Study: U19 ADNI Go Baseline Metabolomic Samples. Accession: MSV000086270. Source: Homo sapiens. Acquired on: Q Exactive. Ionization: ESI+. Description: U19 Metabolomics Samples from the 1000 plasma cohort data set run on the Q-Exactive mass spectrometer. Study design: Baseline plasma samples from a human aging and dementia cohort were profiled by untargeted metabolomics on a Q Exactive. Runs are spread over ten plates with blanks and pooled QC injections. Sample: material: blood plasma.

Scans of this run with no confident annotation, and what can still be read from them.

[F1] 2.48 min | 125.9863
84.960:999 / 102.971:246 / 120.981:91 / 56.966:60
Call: Reads as calcium adduct ion (CaC3H4NO2+).

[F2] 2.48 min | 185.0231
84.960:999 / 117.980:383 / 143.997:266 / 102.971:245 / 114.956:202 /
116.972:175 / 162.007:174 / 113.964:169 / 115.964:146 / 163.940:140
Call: Likely inorganic or metal-containing ion.

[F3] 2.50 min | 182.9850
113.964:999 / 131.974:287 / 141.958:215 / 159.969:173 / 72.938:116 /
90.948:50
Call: Likely inorganic or metal-containing ion.

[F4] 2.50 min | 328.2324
89.060:999 (C4H9O2+) / 133.086:799 (C6H13O3+) / 311.206:290 (C14H31O7+ (NH3 lost)) / 59.050:221 (C3H7O+) / 147.101:195 (C7H15O3+) /
80.948:156 / 177.112:151 (C8H17O4+) / 103.076:110 (C5H11O2+) / 262.006:110 / 214.988:85
Call: [M+NH4]+ of C14H30O7; best candidate, uncertain: COCCOCCOCCOCCOCCOCCOC.
Chance of each structure for C14H30O7 [M+NH4]+: COCCOCCOCCOCCOCCOCCOC (0.57); not listed (0.43)

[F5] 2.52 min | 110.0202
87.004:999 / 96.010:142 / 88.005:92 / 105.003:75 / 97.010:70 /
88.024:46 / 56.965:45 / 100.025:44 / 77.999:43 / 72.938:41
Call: Reads as magnesium adduct ion (MgC2H4N3O+).

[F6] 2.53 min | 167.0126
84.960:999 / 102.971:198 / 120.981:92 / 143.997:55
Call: Likely inorganic or metal-containing ion.

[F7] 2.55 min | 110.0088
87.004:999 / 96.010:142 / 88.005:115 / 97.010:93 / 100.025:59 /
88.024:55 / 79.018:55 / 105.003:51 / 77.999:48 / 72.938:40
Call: Reads as magnesium adduct ion (MgC3H4NO2+).

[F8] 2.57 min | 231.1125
189.102:999 (C11H13N2O+ (C2H2O lost)) / 231.113:194 (C13H15N2O2+ precursor) / 162.091:162 (C10H12NO+ (C3H3NO lost)) / 190.105:128 / 164.920:81 /
172.075:63 (C11H10NO+ (C2H5NO lost)) / 96.922:56 / 214.086:48 (C13H12NO2+ (NH3 lost)) / 188.094:41
Call: Likely formula C13H14N2O2 ([M+H]+, ion C13H15N2O2+).
Chance of each structure for C13H14N2O2 [M+H]+: COc1ccc2[nH]c3c(c2c1)CCN3C(C)=O (0.09); 1-(7-methoxy-2-methyl-1,3-benzodiazepin-3-yl)ethanone, COc1ccc2c(c1)C=CN(C(C)=O)C(C)=N2 (0.04); not listed (0.87)

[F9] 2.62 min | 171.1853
100.112:999 (C6H14N+ (C4H9N lost)) / 142.146:231 / 148.977:198 / 130.966:156 / 109.101:154 /
89.071:127 / 67.055:88 (C5H7+) / 113.107:83 (C6H13N2+ (C4H10 lost)) / 128.143:81 (C8H18N+ (C2H5N lost)) / 88.953:72
Call: Likely formula C10H22N2 ([M+H]+, ion C10H23N2+).
Chance of each structure for C10H22N2 [M+H]+: N,N,N',N'-tetraethylethene-1,2-diamine, CCN(C=CN(CC)CC)CC (0.17); not listed (0.83)

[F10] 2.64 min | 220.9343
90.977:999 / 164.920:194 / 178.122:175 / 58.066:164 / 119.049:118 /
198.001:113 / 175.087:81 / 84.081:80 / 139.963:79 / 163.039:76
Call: Likely inorganic or metal-containing ion.

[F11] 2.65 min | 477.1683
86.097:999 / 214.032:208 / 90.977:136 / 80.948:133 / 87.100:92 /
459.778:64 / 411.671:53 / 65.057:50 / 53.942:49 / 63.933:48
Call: Tentative formulas, best first: C23H29N2O7S+ (score 0.16, explains 40%). By mass alone: 86.097 C5H12N+.

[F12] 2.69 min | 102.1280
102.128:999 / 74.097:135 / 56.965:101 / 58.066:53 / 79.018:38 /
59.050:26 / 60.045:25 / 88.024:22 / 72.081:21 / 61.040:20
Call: [M+H]+ of C6H15N; best candidate, uncertain: Triethylamine, CCN(CC)CC.

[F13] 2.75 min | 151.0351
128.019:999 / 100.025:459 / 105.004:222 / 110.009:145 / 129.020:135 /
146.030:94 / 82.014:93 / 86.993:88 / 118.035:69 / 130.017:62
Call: Reads as magnesium adduct ion (MgC5H7N2O2+).

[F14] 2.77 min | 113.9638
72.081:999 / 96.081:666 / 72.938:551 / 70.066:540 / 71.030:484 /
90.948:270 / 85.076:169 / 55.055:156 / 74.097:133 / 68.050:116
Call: Not annotated.

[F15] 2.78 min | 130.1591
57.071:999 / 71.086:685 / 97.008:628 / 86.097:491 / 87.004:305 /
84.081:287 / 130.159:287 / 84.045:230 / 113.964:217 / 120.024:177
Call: The ion is C8H20N+.

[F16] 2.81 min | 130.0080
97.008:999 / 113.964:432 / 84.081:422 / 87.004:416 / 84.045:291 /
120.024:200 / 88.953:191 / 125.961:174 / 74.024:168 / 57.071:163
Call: No confident match or formula.

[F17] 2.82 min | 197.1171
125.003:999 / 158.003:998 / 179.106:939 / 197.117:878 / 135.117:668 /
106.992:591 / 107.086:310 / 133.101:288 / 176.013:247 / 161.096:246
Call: The ion is C11H17O3+. Much of the strong signal is not assigned to this ion.

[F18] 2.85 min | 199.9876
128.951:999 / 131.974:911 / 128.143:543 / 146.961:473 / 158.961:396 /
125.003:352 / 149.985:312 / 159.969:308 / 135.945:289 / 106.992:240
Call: Likely inorganic or metal-containing ion.

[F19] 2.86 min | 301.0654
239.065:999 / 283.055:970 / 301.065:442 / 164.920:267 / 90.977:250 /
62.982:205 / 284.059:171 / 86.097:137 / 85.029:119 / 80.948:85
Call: Neutral losses: H2O to 283.055. By mass alone: 86.097 C5H12N+, 85.029 C4H5O2+.

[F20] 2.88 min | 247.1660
124.087:999 (C6H10N3+) / 181.023:142 / 167.107:129 / 224.927:55 / 125.090:53 /
213.112:42
Call: Tentative composition C12H19N6+. This scan alone may not settle the call.

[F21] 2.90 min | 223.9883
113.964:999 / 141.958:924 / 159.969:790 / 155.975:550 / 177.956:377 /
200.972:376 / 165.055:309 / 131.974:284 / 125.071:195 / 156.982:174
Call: Likely inorganic or metal-containing ion.

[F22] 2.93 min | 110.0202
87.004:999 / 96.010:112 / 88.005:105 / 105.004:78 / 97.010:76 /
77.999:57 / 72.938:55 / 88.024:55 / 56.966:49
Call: Reads as magnesium adduct ion (MgC2H4N3O+).

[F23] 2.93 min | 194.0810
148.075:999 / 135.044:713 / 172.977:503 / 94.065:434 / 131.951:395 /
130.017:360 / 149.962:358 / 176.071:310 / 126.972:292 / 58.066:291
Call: The ion is C10H12NO3+. This scan alone may not settle the call.

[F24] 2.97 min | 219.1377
177.091:999 (C11H13O2+ (C3H6 lost)) / 219.138:603 (C14H19O2+ precursor) / 90.977:443 / 164.083:246 (C10H12O2+•) / 82.945:196 /
163.075:163 (C10H11O2+ (C4H8 lost)) / 178.094:123 / 191.106:75 (C12H15O2+ (C2H4 lost)) / 149.096:46 (C10H13O+ (C4H6O lost)) / 149.059:45 (C9H9O2+ (C5H10 lost))
Call: Likely formula C14H18O2 ([M+H]+, ion C14H19O2+).
Chance of each structure for C14H18O2 [M+H]+: 2,2,7,7-tetramethyl-3,6-dihydrofuro[3,2-g][1]benzofuran, CC1(C)Cc2ccc3c(c2O1)OC(C)(C)C3 (0.37); 2,2-dimethyl-7-(2-methylprop-2-enoxy)-3H-1-benzofuran, C=C(C)COc1cccc2c1OC(C)(C)C2 (0.16); 3,8-dimethyl-2,3,4,7,8,9-hexahydropyrano[2,3-g]chromene, CC1COc2cc3c(cc2C1)OCC(C)C3 (0.06); not listed (0.41)

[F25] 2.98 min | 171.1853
100.112:999 (C6H14N+ (C4H9N lost)) / 142.146:224 / 109.101:149 / 148.977:116 / 89.071:105 /
128.143:82 (C8H18N+ (C2H5N lost)) / 171.185:76 (C10H23N2+ precursor) / 130.966:74 / 72.081:65 (C4H10N+ (C6H13N lost)) / 101.116:62
Call: Likely formula C10H22N2 ([M+H]+, ion C10H23N2+).
Chance of each structure for C10H22N2 [M+H]+: N,N,N',N'-tetraethylethene-1,2-diamine, CCN(C=CN(CC)CC)CC (0.17); not listed (0.83)

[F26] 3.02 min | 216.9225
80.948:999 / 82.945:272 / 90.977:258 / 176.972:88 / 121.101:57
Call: Reads as salt cluster ion (C2O2ClF3Na3+).

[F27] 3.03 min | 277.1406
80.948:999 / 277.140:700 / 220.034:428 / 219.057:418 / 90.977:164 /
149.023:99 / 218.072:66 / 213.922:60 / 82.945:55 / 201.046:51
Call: Tentative composition C14H22NaO4+. This ion alone may not settle the call. Much of the strong signal is not assigned to this ion.

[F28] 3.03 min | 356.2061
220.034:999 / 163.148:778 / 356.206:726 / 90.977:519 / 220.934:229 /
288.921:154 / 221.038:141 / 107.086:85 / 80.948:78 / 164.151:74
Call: Tentative composition C18H30NO6+. Much of the strong signal is not assigned to this ion.

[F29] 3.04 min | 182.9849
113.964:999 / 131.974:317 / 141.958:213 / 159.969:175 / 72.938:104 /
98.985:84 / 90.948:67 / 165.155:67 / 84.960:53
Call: Likely inorganic or metal-containing ion.

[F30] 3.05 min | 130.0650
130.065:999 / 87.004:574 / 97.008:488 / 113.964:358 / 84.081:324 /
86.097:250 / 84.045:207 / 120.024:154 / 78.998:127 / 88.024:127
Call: The ion is C9H8N+. Possibly formed in the source. Much of the strong signal is not assigned to this ion.
